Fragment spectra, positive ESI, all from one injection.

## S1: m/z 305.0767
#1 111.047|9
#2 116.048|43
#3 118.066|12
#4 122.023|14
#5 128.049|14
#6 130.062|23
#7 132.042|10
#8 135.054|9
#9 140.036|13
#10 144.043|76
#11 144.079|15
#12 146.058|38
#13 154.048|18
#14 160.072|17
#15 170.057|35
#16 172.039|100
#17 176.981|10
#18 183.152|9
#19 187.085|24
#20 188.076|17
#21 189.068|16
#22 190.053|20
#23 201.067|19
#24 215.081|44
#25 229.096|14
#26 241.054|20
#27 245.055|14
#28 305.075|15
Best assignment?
Precursor loses C2H4O2 to 245.055. Fragments: 215.081 C12H11N2O2+, 172.039 C10H6NO2+. Ion C14H13N2O6+, likely [M+H]+ of C14H12N2O6; structure open. Class: Carboxylic acids and derivatives. (p = 0.77). Eluted at 1.7 min.
Chance of each structure for C14H12N2O6 [M+H]+: 2-(2-oxo-1,2-dihydroquinoline-4-carboxamido)succinic acid, O=C(O)CC(NC(=O)c1cc(O)nc2ccccc12)C(=O)O 32% | O=C(O)CC(NC(=O)c1ccc(O)c2ncccc12)C(=O)O (in silico) 3% | something else 65%

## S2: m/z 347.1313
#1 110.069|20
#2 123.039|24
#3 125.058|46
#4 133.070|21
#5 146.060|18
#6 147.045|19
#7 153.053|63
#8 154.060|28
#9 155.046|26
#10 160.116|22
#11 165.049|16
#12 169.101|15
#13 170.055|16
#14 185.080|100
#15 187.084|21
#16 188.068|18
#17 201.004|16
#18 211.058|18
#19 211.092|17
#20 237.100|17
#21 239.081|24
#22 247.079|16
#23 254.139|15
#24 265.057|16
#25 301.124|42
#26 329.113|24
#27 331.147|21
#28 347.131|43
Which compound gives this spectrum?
Precursor loses CH2O2 to 301.124. Fragments with one fitting formula: 170.055 C6H8N3O3+, 169.101 C13H13+, 154.060 C6H8N3O2+. Eluted at 1.7 min.

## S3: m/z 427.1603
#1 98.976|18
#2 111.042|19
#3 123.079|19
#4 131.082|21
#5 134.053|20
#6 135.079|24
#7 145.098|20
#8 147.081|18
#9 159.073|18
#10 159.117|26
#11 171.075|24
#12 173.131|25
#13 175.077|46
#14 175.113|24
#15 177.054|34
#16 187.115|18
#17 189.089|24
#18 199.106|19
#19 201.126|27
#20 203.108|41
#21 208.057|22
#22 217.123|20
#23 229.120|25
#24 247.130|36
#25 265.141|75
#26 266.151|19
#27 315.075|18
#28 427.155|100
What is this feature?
Fragments with one fitting formula: 159.117 C12H15+. Eluted at 1.8 min.

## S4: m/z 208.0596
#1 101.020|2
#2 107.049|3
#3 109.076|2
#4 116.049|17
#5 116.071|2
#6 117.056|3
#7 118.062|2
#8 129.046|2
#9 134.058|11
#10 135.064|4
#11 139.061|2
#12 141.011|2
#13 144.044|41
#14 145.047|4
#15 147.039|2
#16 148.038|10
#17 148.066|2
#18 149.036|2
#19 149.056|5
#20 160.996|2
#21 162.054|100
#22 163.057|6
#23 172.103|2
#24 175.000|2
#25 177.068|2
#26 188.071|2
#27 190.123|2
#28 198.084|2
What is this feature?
Precursor loses CH2O2 to 162.054, CH2O2 + H2O to 144.044, C2H2O3 to 134.058. Tentative composition C10H10NO4+. A better scan would help confirm this. (p = 0.82). Eluted at 1.9 min.

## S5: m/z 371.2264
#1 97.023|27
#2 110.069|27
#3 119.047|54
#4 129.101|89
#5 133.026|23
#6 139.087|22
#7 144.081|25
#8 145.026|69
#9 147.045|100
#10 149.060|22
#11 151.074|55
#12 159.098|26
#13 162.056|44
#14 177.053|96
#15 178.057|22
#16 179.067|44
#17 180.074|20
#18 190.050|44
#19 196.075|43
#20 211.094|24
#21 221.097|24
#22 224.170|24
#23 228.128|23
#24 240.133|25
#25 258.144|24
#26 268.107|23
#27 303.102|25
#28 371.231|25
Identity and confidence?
Fragments with one fitting formula: 144.081 C10H10N+, 139.087 C7H11N2O+. Eluted at 2.0 min.

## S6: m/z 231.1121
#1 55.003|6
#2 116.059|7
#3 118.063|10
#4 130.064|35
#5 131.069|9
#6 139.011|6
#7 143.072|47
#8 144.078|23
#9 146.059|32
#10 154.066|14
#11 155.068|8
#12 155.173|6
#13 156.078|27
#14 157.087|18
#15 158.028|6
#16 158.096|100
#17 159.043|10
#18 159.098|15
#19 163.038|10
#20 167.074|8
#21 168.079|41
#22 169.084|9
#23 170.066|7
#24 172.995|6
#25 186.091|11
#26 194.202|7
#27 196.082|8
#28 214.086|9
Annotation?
Precursor loses CH3NO to 186.091. [M+H]+ of C13H14N2O2; best candidate, uncertain: Tetrahydroharman-3-carboxylic acid, CC1NC(C(=O)O)Cc2c1[nH]c1ccccc21. This spectrum alone may not be enough to confirm it. (p = 0.58). Eluted at 2.1 min.
Chance of each structure for C13H14N2O2 [M+H]+: Tetrahydroharman-3-carboxylic acid, CC1NC(C(=O)O)Cc2c1[nH]c1ccccc21 58% | something else 42%

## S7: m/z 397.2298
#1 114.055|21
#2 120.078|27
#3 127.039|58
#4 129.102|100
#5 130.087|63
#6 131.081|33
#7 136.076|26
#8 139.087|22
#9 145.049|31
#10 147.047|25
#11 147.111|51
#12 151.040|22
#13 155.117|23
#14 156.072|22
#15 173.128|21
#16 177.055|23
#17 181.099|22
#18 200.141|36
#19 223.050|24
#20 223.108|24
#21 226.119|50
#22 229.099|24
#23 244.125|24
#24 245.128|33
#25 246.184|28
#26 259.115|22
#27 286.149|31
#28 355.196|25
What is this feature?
Fragments with one fitting formula: 136.076 C8H10NO+, 131.081 C5H11N2O2+, 127.039 C6H7O3+, 114.055 C5H8NO2+. Commonly read as 136.076 (tyrosine immonium), though other structures fit. Eluted at 2.1 min.

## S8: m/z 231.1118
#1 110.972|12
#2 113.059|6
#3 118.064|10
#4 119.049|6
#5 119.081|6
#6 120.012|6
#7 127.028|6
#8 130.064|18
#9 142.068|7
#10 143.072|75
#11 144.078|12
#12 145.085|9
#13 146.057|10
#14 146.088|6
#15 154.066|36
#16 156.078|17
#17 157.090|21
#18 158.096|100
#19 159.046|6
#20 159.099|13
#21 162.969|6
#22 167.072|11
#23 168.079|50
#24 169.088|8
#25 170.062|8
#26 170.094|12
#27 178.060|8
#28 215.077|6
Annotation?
Precursor loses C2H5NO2 to 156.078. [M+H]+ of C13H14N2O2; best candidate, uncertain: Tetrahydroharman-3-carboxylic acid, CC1NC(C(=O)O)Cc2c1[nH]c1ccccc21. This spectrum alone may not be enough to confirm it. (p = 0.57). Eluted at 2.1 min.
Chance of each structure for C13H14N2O2 [M+H]+: Tetrahydroharman-3-carboxylic acid, CC1NC(C(=O)O)Cc2c1[nH]c1ccccc21 57% | something else 43%

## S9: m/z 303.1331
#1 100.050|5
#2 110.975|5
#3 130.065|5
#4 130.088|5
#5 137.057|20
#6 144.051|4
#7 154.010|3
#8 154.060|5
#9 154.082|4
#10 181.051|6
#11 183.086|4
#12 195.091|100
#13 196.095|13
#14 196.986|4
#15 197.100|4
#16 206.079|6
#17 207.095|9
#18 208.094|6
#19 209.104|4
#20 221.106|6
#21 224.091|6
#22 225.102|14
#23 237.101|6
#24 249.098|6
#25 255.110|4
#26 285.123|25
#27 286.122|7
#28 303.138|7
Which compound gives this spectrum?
Precursor loses H2O to 285.123. Peaks explained: 285.123 C16H17N2O3+, 225.102 C14H13N2O+, 224.091 C11H14NO4+, 195.091 C13H11N2+. [M+H]+ of C16H18N2O4; best candidate, uncertain: Aspergillspin B, OCC(O)C(O)CC(O)c1nccc2c1[nH]c1ccccc12. Class: Harmala alkaloids. (p = 0.58). Eluted at 2.1 min.
Chance of each structure for C16H18N2O4 [M+H]+: Aspergillspin B, OCC(O)C(O)CC(O)c1nccc2c1[nH]c1ccccc12 58% | something else 42%

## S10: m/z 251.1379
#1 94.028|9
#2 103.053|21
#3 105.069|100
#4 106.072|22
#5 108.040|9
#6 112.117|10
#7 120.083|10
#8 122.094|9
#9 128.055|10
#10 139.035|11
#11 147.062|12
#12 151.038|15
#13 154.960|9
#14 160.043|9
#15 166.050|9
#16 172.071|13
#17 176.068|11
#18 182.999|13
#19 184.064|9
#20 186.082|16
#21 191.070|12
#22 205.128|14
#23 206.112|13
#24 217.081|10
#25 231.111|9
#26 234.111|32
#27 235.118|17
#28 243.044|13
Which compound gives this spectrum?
Precursor loses NH3 to 234.111. Fragment formulas: 234.111 C13H16NO3+, 105.069 C8H9+, 103.053 C8H7+. Tentative composition C13H19N2O3+. (p = 0.89). Eluted at 2.2 min.
Chance of each structure for C13H18N2O3 [M+H]+: 5-amino-5-oxo-4-(2-phenylethylamino)pentanoic acid, NC(=O)C(CCC(=O)O)NCCc1ccccc1 5% | 2-amino-5-[(3-methylphenyl)methylamino]-5-oxopentanoic acid, Cc1cccc(CNC(=O)CCC(N)C(=O)O)c1 (in silico) 5% | 2-amino-5-oxo-5-(2-phenylethylamino)pentanoic acid, NC(CCC(=O)NCCc1ccccc1)C(=O)O (in silico) 5% | 2-amino-5-oxo-5-[[(1R)-1-phenylethyl]amino]pentanoic acid, CC(NC(=O)CCC(N)C(=O)O)c1ccccc1 (in silico) 3% | something else 82%

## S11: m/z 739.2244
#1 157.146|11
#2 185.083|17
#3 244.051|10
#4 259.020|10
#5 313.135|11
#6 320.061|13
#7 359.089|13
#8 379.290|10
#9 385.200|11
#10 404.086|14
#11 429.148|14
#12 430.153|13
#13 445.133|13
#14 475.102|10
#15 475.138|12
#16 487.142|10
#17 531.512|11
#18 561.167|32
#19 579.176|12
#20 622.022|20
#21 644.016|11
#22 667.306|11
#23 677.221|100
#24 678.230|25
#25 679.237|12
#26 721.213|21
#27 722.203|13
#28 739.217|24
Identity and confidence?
Precursor loses H2O to 721.213. Ranked ion formulas (unconfirmed): C38H35N4O12+, score 0.11. Eluted at 2.2 min.

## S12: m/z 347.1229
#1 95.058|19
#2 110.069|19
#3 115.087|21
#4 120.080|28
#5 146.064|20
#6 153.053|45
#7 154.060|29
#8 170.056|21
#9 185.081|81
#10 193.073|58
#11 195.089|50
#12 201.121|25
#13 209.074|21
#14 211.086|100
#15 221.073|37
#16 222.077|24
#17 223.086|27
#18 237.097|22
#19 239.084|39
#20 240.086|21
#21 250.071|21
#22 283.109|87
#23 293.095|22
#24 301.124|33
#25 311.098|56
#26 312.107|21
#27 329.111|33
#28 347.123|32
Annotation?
Precursor loses H2O to 329.111. Fragment formulas: 283.109 C16H15N2O3+, 211.086 C13H11N2O+, 185.081 C9H13O4+. [M+H]+ of C17H18N2O6; best candidate, uncertain: Nifedipine, COC(=O)C1=C(C)NC(C)=C(C(=O)OC)C1c1ccccc1[N+](=O)[O-]. Class: Pyridines and derivatives. (p = 0.56). Eluted at 2.4 min.
Chance of each structure for C17H18N2O6 [M+H]+: Nifedipine, COC(=O)C1=C(C)NC(C)=C(C(=O)OC)C1c1ccccc1[N+](=O)[O-] 64% | COC(=O)C1=C(C)NC(c2ccccc2[N+](=O)[O-])C(C(=O)OC)=C1C 3% | something else 33%

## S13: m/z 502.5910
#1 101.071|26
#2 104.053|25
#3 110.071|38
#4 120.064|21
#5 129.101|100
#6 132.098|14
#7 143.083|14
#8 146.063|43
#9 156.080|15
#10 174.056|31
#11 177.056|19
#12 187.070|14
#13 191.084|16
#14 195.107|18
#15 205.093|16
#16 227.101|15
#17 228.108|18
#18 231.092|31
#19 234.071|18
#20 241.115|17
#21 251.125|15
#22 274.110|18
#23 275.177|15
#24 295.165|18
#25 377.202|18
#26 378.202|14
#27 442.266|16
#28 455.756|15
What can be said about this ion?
Fragments with one fitting formula: 156.080 C11H10N+, 120.064 C4H10NO3+, 101.071 C4H9N2O+. Eluted at 2.5 min.

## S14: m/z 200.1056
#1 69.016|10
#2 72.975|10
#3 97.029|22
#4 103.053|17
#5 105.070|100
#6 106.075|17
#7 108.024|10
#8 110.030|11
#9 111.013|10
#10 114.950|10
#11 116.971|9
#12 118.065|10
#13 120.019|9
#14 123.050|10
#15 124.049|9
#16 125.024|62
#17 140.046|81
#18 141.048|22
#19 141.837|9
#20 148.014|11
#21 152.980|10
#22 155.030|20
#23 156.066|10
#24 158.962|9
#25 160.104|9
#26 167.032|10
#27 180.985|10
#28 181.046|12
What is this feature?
Fragments with one fitting formula: 118.065 C8H8N+, 105.070 C8H9+. Eluted at 2.6 min.

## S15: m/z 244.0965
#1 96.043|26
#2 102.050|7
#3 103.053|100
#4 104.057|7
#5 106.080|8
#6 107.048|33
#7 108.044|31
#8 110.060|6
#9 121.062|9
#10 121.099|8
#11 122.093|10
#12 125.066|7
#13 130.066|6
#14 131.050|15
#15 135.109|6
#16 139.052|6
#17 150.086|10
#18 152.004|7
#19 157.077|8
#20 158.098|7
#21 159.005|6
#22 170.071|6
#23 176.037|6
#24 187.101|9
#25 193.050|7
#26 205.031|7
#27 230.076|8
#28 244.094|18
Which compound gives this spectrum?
Main product ions: 130.066 C9H8N+, 110.060 C6H8NO+, 108.044 C6H6NO+, 103.053 C8H7+. Ion C14H14NO3+, likely [M+H]+ of C14H13NO3; structure open. (p = 0.73). Eluted at 2.6 min.

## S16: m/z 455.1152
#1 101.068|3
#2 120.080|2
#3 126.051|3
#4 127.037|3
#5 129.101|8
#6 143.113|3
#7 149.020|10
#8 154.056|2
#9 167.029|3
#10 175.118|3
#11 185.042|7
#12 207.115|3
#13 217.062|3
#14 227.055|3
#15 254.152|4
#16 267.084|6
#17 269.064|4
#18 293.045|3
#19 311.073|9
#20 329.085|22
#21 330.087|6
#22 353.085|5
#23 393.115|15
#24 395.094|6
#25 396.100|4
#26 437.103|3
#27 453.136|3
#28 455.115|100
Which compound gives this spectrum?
Precursor loses H2O to 437.103, C2H4O2 to 395.094. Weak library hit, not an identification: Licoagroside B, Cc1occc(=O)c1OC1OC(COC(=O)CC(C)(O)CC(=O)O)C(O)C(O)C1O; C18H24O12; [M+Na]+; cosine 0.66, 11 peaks. Eluted at 2.8 min.

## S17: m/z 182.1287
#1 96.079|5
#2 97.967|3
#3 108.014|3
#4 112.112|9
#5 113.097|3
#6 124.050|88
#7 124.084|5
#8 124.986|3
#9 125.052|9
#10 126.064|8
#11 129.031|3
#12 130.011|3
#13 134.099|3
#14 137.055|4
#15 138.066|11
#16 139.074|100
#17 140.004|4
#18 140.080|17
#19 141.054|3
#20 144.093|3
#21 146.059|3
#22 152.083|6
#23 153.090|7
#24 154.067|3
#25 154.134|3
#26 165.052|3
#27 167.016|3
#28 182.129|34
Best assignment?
Tentative composition C9H16N3O+. This spectrum alone may not be enough to confirm it. (p = 0.84). Eluted at 2.8 min.

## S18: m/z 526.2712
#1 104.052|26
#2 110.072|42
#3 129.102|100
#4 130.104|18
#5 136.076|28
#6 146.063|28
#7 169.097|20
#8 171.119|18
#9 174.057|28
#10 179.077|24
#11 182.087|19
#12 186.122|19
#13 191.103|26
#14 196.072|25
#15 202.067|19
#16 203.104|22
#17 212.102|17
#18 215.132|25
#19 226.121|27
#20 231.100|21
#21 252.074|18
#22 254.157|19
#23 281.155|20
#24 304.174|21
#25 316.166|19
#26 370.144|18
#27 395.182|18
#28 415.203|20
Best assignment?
Fragments with one fitting formula: 136.076 C8H10NO+. Commonly read as 136.076 (tyrosine immonium), though other structures fit. Eluted at 2.8 min.

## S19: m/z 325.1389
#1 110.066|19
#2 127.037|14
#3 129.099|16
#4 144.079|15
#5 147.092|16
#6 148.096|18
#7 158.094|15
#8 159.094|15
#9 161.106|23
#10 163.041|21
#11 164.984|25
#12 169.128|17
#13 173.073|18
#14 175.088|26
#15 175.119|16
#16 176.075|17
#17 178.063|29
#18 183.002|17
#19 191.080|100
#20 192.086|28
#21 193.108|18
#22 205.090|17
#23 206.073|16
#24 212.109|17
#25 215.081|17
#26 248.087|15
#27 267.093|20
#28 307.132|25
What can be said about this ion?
Fragments: 215.081 C12H11N2O2+, 191.080 C10H11N2O2+, 161.106 C10H13N2+, 148.096 C6H14NO3+. Tentative composition C15H21N2O6+. Eluted at 2.8 min.

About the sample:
Study organism: Mus musculus
Mass spectrometer: maXis
Preparation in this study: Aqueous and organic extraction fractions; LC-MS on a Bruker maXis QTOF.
Run details: material: chow diet; extract: aqueous
Data set: Mouse dataset
